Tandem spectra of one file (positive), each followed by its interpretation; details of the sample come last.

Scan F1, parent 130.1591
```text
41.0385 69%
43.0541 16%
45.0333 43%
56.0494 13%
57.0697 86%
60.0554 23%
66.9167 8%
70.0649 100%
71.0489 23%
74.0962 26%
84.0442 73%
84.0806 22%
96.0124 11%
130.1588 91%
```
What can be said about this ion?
Composition C8H20N+; not identified further. The spectrum may be mixed. Retention time: 790 s. Energy setting: 35.

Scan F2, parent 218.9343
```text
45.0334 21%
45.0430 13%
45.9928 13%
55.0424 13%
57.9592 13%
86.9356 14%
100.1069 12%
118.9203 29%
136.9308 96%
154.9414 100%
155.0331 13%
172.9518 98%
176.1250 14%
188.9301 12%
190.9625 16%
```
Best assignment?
Reads as inorganic or metal-containing ion. Estimated probability 0.80. The spectrum may be mixed. Retention time: 794 s. Energy setting: 35.

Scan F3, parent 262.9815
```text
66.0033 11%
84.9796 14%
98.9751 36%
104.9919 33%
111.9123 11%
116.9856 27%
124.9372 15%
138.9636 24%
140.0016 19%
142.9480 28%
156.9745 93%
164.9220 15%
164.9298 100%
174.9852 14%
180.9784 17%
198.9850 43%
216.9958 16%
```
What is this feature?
Reads as inorganic or metal-containing ion. Estimated probability 0.80. Retention time: 799 s. Energy setting: 35.

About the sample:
Species: Homo sapiens
MS platform: Thermo Orbitrap Fusion Lumos Tribrid
Method: HILIC positive mode
Material: CAR-T cells
Health: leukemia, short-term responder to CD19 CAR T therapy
Treatment: rapamycin (mTOR inhibitor)
Run details: outcome: Short term responders
Study: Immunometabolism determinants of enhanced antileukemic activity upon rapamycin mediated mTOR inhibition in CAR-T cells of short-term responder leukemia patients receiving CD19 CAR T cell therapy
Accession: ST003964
